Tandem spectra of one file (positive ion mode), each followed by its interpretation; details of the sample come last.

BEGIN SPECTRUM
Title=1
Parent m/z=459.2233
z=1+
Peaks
459.221=0.08 C22H35O10+ precursor
338.348=0.04
338.312=0.04
285.732=0.02
267.771=0.02
231.050=0.09 C9H11O7+
211.169=0.26 C13H23O2+
193.159=0.32 C13H21O+
175.148=0.08 C13H19+
167.070=0.08 C9H11O3+
159.029=0.09 C6H7O5+
155.107=0.11 C9H15O2+
151.039=0.03
145.049=0.12 C6H9O4+
137.096=0.03
135.117=0.17 C10H15+
133.102=0.03
127.039=0.25 C6H7O3+
125.097=0.02
123.117=0.02
121.101=0.04
119.086=0.04
109.101=0.08 C8H13+
109.029=0.11 C6H5O2+
107.086=0.05 C8H11+
105.883=0.02
105.018=0.07 C3H5O4+
99.081=1.00 C6H11O+
99.044=0.03
97.029=0.05 C5H5O2+
95.086=0.05 C7H11+
93.070=0.03
85.065=0.05 C5H9O+
85.029=0.17 C4H5O2+
81.034=0.03
69.034=0.02
END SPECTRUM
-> Likely formula C22H34O10 ([M+H]+, ion C22H35O10+). Estimated probability 0.83. RT 5.5 min.

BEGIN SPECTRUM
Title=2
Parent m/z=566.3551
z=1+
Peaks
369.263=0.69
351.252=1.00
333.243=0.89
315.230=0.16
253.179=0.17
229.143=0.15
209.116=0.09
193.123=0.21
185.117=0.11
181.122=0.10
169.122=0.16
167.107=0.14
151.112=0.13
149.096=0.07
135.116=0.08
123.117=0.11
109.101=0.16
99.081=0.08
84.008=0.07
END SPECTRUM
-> Likely formula C27H48O11 ([M+NH4]+, ion C27H52NO11+). RT 5.2 min.

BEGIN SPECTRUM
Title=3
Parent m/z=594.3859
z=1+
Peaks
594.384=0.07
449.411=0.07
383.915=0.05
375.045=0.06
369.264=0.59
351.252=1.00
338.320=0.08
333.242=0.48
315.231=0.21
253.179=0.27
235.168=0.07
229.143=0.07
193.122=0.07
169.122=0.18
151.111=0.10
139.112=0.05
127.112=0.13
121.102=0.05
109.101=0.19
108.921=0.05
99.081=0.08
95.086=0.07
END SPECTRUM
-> By mass alone: 139.112 C9H15O+, 121.102 C9H13+, 109.101 C8H13+, 99.081 C6H11O+, 95.086 C7H11+. RT 5.2 min.

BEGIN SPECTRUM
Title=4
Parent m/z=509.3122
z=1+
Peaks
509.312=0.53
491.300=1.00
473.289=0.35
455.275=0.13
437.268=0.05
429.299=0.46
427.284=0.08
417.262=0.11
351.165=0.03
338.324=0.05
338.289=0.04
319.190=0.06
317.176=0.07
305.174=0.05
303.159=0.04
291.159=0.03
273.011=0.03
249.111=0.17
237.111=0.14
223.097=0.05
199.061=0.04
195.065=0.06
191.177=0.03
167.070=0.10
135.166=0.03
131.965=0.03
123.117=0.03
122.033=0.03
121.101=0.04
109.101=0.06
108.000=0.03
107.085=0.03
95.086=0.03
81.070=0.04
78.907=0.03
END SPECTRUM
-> Ranked ion formulas (unconfirmed): C28H45O8+, score 0.86. If C28H45O8+: fragments: 491.300 C28H43O7+, 473.289 C28H41O6+, 437.268 C28H37O4+, 429.299 C27H41O4+, 427.284 C27H39O4+, 417.262 C25H37O5+, 319.190 C19H27O4+, 317.176 C19H25O4+, 305.174 C18H25O4+, 303.159 C18H23O4+, 249.111 C14H17O4+, 237.111 C13H17O4+, 223.097 C12H15O4+, 199.061 C9H11O5+, 195.065 C10H11O4+, 167.070 C9H11O3+, 121.101 C9H13+, 109.101 C8H13+. RT 5.4 min.

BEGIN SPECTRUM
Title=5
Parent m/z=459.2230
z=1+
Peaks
376.780=0.03
271.069=0.04
211.169=1.00 C13H23O2+
193.158=0.55 C13H21O+
191.179=0.06 C14H23+
183.103=0.04
175.148=0.55 C13H19+
165.163=0.04
165.093=0.03
151.075=0.06 C9H11O2+
151.038=0.09 C8H7O3+
149.132=0.05 C11H17+
137.096=0.07 C9H13O+
135.117=0.43 C10H15+
133.101=0.16 C10H13+
127.039=0.05 C6H7O3+
123.117=0.05 C9H15+
121.101=0.08 C9H13+
119.086=0.23 C9H11+
109.101=0.35 C8H13+
107.085=0.06 C8H11+
95.086=0.10 C7H11+
89.972=0.03
85.029=0.05 C4H5O2+
END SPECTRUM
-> Tentatively CC1=CC(=O)CC(C)(C)C1CCC(C)OC1OC(COC(=O)CC(=O)O)C(O)C(O)C1O or a related isomer (C22H34O10, [M+H]+). Estimated probability 0.69. RT 5.2 min.
Structure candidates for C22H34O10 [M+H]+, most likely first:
CC1=CC(=O)CC(C)(C)C1CCC(C)OC1OC(COC(=O)CC(=O)O)C(O)C(O)C1O 69%
not listed 31%

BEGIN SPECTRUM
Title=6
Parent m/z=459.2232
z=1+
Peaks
459.224=0.07 C22H35O10+ precursor
338.364=0.05
338.329=0.03
231.050=0.07 C9H11O7+
211.169=0.22 C13H23O2+
196.005=0.02
193.158=0.33 C13H21O+
175.148=0.06 C13H19+
167.070=0.04
165.091=0.03
159.028=0.09 C6H7O5+
155.107=0.11 C9H15O2+
151.076=0.03
151.039=0.04 C8H7O3+
145.049=0.09 C6H9O4+
137.096=0.05 C9H13O+
135.117=0.15 C10H15+
133.101=0.03
127.039=0.27 C6H7O3+
125.096=0.04 C8H13O+
123.117=0.03
121.101=0.02
119.086=0.04
109.101=0.07 C8H13+
109.029=0.11 C6H5O2+
107.086=0.03
105.019=0.07 C3H5O4+
99.081=1.00 C6H11O+
99.044=0.05 C5H7O2+
97.029=0.04 C5H5O2+
95.086=0.05 C7H11+
93.070=0.05 C7H9+
85.065=0.04
85.029=0.14 C4H5O2+
81.034=0.03
69.034=0.03
END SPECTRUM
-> Likely formula C22H34O10 ([M+H]+, ion C22H35O10+). Estimated probability 0.83. RT 5.5 min.

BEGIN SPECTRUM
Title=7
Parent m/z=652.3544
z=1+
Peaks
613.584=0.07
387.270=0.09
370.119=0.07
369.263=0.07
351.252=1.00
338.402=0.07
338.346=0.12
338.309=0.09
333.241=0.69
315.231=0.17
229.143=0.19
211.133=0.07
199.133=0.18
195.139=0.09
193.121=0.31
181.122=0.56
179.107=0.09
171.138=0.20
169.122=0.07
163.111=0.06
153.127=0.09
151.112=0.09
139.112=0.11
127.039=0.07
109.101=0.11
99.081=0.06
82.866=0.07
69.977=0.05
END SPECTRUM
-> By mass alone: 171.138 C10H19O2+, 151.112 C10H15O+, 139.112 C9H15O+, 127.039 C6H7O3+, 109.101 C8H13+, 99.081 C6H11O+. RT 5.6 min.

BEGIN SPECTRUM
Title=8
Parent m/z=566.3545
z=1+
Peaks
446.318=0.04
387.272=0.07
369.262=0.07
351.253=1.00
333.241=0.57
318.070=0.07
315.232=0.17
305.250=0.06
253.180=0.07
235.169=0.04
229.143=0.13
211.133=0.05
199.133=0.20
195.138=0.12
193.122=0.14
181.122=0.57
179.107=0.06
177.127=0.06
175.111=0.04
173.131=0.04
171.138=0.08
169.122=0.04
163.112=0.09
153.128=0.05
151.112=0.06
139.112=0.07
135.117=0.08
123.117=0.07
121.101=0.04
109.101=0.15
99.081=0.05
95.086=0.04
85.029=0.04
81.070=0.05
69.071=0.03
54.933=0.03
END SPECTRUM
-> Likely formula C27H48O11 ([M+NH4]+, ion C27H52NO11+). Some main peaks are unassigned, so the spectrum may be mixed. RT 5.3 min.

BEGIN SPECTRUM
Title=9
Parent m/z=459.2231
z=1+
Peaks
338.306=0.08
338.271=0.09
249.983=0.06
229.271=0.06
217.098=0.06
211.169=1.00 C13H23O2+
210.159=0.06
205.197=0.06
193.158=0.71 C13H21O+
175.148=0.86 C13H19+
172.076=0.06
167.070=0.10 C9H11O3+
151.148=0.08 C11H19+
151.075=0.09 C9H11O2+
151.039=0.23 C8H7O3+
137.096=0.14 C9H13O+
135.117=0.58 C10H15+
133.101=0.13 C10H13+
127.039=0.17 C6H7O3+
123.117=0.11 C9H15+
123.081=0.06 C8H11O+
121.102=0.09 C9H13+
119.086=0.29 C9H11+
109.101=0.42 C8H13+
107.888=0.05
107.086=0.06 C8H11+
103.013=0.07
99.081=0.07 C6H11O+
95.086=0.15 C7H11+
85.028=0.08 C4H5O2+
55.025=0.05
END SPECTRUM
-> Tentatively CC1=CC(=O)CC(C)(C)C1CCC(C)OC1OC(COC(=O)CC(=O)O)C(O)C(O)C1O or a related isomer (C22H34O10, [M+H]+). Likely class: Fatty Acyls. Estimated probability 0.68. RT 5.2 min.
Structure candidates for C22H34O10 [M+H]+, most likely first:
CC1=CC(=O)CC(C)(C)C1CCC(C)OC1OC(COC(=O)CC(=O)O)C(O)C(O)C1O 68%
not listed 32%

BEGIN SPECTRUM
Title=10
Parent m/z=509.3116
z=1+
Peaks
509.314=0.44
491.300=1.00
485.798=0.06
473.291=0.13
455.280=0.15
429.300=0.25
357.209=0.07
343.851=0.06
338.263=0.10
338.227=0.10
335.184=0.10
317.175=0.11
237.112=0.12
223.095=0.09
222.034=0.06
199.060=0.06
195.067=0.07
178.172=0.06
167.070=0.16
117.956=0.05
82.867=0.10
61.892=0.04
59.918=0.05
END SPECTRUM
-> Neutral losses: 2 H2O to 473.291, 3 H2O to 455.280. RT 5.4 min.

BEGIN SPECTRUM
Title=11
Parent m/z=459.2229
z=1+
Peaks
344.089=0.02
211.169=1.00 C13H23O2+
211.061=0.02
193.159=0.18 C13H21O+
182.964=0.02
175.148=0.20 C13H19+
167.070=0.03
165.164=0.02
165.091=0.04 C10H13O2+
151.075=0.02
151.039=0.03
145.049=0.02
137.096=0.06 C9H13O+
136.039=0.01
135.117=0.04 C10H15+
133.101=0.06 C10H13+
127.039=0.05 C6H7O3+
125.095=0.02
121.101=0.03
119.086=0.04
111.081=0.03
109.101=0.02
107.085=0.02
105.018=0.03
99.080=0.02
95.086=0.02
85.029=0.04 C4H5O2+
81.070=0.02
50.958=0.01
END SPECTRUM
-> Tentatively CC1=CC(=O)CC(C)(C)C1CCC(C)OC1OC(COC(=O)CC(=O)O)C(O)C(O)C1O or a related isomer (C22H34O10, [M+H]+). Estimated probability 0.66. RT 5.3 min.
Structure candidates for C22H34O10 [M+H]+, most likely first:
CC1=CC(=O)CC(C)(C)C1CCC(C)OC1OC(COC(=O)CC(=O)O)C(O)C(O)C1O 66%
not listed 34%

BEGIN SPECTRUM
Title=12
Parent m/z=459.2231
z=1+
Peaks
356.218=0.02
301.207=0.02
211.169=1.00 C13H23O2+
193.159=0.51 C13H21O+
175.148=0.48 C13H19+
169.840=0.02
165.164=0.02
165.091=0.04
159.029=0.02
153.127=0.02
151.148=0.04
151.111=0.04 C10H15O+
151.075=0.03
151.039=0.04
149.133=0.05 C11H17+
145.049=0.02
137.096=0.08 C9H13O+
135.117=0.54 C10H15+
133.101=0.16 C10H13+
127.039=0.03
123.117=0.03
123.081=0.03
121.101=0.07 C9H13+
121.083=0.01
119.086=0.19 C9H11+
109.101=0.39 C8H13+
107.086=0.04 C8H11+
105.070=0.03
97.029=0.02
95.086=0.09 C7H11+
85.065=0.03
85.029=0.05 C4H5O2+
83.050=0.03
81.070=0.03
69.070=0.03
END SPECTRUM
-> Tentatively CC1=CC(=O)CC(C)(C)C1CCC(C)OC1OC(COC(=O)CC(=O)O)C(O)C(O)C1O or a related isomer (C22H34O10, [M+H]+). Likely class: Fatty Acyls. Estimated probability 0.70. RT 5.2 min.
Structure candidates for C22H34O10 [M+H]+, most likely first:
CC1=CC(=O)CC(C)(C)C1CCC(C)OC1OC(COC(=O)CC(=O)O)C(O)C(O)C1O 70%
not listed 30%

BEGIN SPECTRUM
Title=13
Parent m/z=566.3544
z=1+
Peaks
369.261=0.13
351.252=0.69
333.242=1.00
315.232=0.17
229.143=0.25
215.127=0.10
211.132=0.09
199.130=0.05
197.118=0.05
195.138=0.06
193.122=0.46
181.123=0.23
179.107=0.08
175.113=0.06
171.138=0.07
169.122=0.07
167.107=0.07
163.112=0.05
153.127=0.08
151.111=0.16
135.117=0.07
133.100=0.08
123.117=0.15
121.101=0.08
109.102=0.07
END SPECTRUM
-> Likely formula C27H48O11 ([M+NH4]+, ion C27H52NO11+). Some main peaks are unassigned, so the spectrum may be mixed. RT 5.4 min.

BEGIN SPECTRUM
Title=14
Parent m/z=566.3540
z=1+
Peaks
540.487=0.05
369.262=0.50 C21H37O5+ (C6H15NO6 lost)
351.252=0.67
333.242=1.00
321.241=0.07
315.232=0.21
287.237=0.04
262.840=0.05
259.167=0.04
229.143=0.54 C12H21O4+
215.127=0.17 C11H19O4+
211.132=0.21 C12H19O3+
193.122=0.89 C12H17O2+
191.107=0.05 C12H15O2+
181.122=0.10 C11H17O2+
179.106=0.15 C11H15O2+
175.112=0.12 C12H15O+
173.132=0.06 C13H17+
169.123=0.27 C10H17O2+
165.127=0.06 C11H17O+
153.128=0.09 C10H17O+
151.111=0.37 C10H15O+
147.116=0.04 C11H15+
141.127=0.16 C9H17O+
139.112=0.04 C9H15O+
137.132=0.05 C10H17+
135.116=0.05 C10H15+
133.101=0.10 C10H13+
125.096=0.07 C8H13O+
123.117=0.32 C9H15+
121.101=0.15 C9H13+
109.102=0.17 C8H13+
107.085=0.05 C8H11+
95.087=0.04 C7H11+
81.071=0.05 C6H9+
END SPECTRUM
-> Likely formula C27H48O11 ([M+NH4]+, ion C27H52NO11+). Estimated probability 0.94. RT 5.2 min.

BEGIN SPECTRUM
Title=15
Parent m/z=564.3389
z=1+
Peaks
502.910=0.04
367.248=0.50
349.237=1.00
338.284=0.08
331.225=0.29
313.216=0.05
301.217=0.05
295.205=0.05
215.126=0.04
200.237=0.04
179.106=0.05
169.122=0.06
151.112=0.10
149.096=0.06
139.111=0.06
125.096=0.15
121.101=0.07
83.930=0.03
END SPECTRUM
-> Likely formula C27H46O11 ([M+NH4]+, ion C27H50NO11+). Some main peaks are unassigned, so the spectrum may be mixed. RT 5.4 min.

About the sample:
Organism or sample type: Haworthiopsis reinwardtii
Mass spectrometer: Orbitrap Fusion
Material: leaf
Setting: botanical garden, adult live plants
Title: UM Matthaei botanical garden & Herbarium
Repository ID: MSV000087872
